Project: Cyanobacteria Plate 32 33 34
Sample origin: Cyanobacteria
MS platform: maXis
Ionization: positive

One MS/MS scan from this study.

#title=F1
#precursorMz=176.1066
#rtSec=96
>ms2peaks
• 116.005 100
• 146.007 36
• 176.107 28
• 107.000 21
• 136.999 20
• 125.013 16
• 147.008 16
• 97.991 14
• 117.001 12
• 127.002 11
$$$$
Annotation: Unknown.
